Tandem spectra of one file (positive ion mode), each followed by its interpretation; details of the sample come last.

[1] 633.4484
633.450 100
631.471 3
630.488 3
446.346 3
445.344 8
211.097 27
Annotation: Likely formula C39H62O5 ([M+Na]+, ion C39H62NaO5+). Likely class: Prenol lipids. Another ion of the same compound would help confirm this. Confidence 0.83. Eluted at 573 s.

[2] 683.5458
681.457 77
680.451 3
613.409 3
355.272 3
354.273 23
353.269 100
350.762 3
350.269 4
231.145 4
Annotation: Ion formula C38H76NaO8+; adduct and structure open. Eluted at 470 s.

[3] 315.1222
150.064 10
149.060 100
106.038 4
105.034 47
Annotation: [M+H]+ of C18H18O5, probably Diethylene glycol dibenzoate, O=C(OCCOCCOC(=O)c1ccccc1)c1ccccc1. This scan alone may not settle the call. Confidence 0.83. Eluted at 355 s.
Fragment ions: 105.034: C7H5O+ benzoyl; 149.060: C9H9O2+
Ranked candidates for C18H18O5 [M+H]+: 0.83 Diethylene glycol dibenzoate, O=C(OCCOCCOC(=O)c1ccccc1)c1ccccc1; 0.17 something else

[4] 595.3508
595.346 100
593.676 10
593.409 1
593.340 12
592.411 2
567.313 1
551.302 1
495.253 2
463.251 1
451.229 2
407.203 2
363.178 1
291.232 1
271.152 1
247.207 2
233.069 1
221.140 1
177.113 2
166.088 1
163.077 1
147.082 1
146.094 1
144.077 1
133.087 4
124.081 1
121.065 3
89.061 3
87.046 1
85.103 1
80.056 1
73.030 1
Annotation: Fragments with one fitting formula: 89.061 C4H9O2+, 87.046 C4H7O2+, 73.030 C3H5O2+. No confident formula. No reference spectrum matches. Eluted at 403 s.

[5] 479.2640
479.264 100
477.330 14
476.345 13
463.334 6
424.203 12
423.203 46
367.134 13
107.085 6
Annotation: Likely formula C24H40O8 ([M+Na]+, ion C24H40NaO8+). This scan alone may not settle the call. Confidence 0.72. Eluted at 491 s.
Fragment ions: 367.134: C16H24NaO8+; 423.203: C20H32NaO8+ loss of C4H8; 479.264: C24H40NaO8+ (precursor)
Ranked candidates for C24H40O8 [M+Na]+: 0.34 CC(C)(C)OC(=O)CCOCCOCCOCCOCCOCCOCc1ccccc1; 0.66 something else

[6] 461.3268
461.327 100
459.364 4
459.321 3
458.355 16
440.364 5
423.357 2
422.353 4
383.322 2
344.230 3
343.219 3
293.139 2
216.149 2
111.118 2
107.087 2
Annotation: Fragments with one fitting formula: 111.118 C8H15+, 107.087 C8H11+. No confident formula. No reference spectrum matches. Eluted at 474 s.

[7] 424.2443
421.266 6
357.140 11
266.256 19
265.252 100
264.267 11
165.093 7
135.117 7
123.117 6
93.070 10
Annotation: Tentative formulas, best first: C21H34N3O6+ (score 0.14, explains 76%). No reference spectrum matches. Eluted at 373 s.

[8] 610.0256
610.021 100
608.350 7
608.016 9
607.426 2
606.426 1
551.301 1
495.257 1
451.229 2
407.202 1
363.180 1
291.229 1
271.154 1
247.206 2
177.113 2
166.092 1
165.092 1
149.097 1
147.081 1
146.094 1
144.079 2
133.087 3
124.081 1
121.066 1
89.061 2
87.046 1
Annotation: Fragments with one fitting formula: 89.061 C4H9O2+, 87.046 C4H7O2+. No confident formula. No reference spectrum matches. Eluted at 404 s.

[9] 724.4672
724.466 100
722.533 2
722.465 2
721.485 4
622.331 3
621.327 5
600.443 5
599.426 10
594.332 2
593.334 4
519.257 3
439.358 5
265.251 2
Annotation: Tentative formulas, best first: C39H66NO11+ (score 0.15, explains 62%). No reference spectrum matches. Eluted at 540 s.

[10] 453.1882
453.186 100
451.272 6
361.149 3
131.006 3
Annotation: Ion formula C24H30NaO7+; adduct and structure open. Another ion of the same compound would help confirm this. Eluted at 346 s.

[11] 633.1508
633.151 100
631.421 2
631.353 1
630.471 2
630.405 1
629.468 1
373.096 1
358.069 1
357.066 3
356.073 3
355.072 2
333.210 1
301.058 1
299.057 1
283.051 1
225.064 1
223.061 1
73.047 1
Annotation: Likely siloxane background ion. This scan alone may not settle the call. Confidence 0.93. Eluted at 536 s.

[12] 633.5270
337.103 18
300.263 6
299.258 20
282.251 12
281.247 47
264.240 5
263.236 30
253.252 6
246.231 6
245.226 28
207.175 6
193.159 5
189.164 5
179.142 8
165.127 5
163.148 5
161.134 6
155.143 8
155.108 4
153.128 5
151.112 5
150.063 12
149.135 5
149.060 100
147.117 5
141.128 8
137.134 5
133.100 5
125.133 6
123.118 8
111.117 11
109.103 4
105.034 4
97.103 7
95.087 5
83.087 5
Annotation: Best ion formula, uncertain: C36H73O8+. This scan alone may not settle the call. Confidence 0.84. Eluted at 359 s.
Fragment ions: 83.087: C6H11+; 95.087: C7H11+; 97.103: C7H13+; 109.103: C8H13+; 111.117: C8H15+; 123.118: C9H15+; 125.133: C9H17+; 133.100: C10H13+; 137.134: C10H17+; 141.128: C9H17O+; 147.117: C11H15+; 149.060: C9H9O2+; 151.112: C10H15O+; 153.128: C10H17O+; 155.108: C9H15O2+; 155.143: C10H19O+; 161.134: C12H17+; 163.148: C12H19+; 165.127: C11H17O+; 179.142: C12H19O+; 189.164: C14H21+; 193.159: C13H21O+; 207.175: C14H23O+; 245.226: C18H29+; 253.252: C17H33O+; 263.236: C18H31O+; 281.247: C18H33O2+; 299.258: C18H35O3+
Ranked candidates for C18H36O4 [2M+H]+: 0.30 9,10-Dihydroxystearic acid, CCCCCCCCC(O)C(O)CCCCCCCC(=O)O; 0.04 1-[(2S,5R)-5-ethyloxolan-2-yl]dodecane-1,4,5-triol, CCCCCCCC(O)C(O)CCC(O)C1CCC(CC)O1; 0.66 something else

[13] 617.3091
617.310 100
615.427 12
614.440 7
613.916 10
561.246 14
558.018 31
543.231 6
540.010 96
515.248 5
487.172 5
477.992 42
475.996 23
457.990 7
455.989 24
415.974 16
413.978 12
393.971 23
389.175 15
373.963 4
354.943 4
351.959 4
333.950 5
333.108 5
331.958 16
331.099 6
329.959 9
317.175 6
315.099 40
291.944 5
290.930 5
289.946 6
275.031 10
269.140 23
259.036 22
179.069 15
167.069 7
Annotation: Best ion formula, uncertain: C28H51NaO11P+. Some main peaks are unassigned, so the spectrum may be mixed. Eluted at 496 s.

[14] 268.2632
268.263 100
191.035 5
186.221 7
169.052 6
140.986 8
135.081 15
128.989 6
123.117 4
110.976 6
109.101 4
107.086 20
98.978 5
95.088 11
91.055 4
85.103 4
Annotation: Best ion formula, uncertain: C17H34NO+. Eluted at 341 s.

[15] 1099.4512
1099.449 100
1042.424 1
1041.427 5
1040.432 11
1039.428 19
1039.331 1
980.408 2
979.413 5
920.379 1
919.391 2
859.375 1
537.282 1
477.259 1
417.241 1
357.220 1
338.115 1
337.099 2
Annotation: Precursor loses C2H4O2 to 1039.428, C6H12O6 to 919.391. No confident formula. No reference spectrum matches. Eluted at 362 s.

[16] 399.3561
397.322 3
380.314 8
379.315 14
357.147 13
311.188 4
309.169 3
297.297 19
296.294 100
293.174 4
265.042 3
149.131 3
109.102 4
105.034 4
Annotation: Likely pendecamaine, CCCCCCCCCCCCCCCC(=O)NCCC[N+](C)(C)CC(=O)[O-] or a close isomer (C23H46N2O3, [M+H]+). Likely class: Carboxylic acids and derivatives. Confidence 0.79. Eluted at 380 s.
Fragment ions: 109.102: C8H13+; 296.294: C19H38NO+
Ranked candidates for C23H46N2O3 [M+H]+: 0.79 pendecamaine, CCCCCCCCCCCCCCCC(=O)NCCC[N+](C)(C)CC(=O)[O-]; 0.21 something else

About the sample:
Organism or sample type: Homo sapiens
Instrument: maXis
Method: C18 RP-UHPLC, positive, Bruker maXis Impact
Treatment: after probiotic supplement
Clinical group: pregnant
Material: rectal swab
Study: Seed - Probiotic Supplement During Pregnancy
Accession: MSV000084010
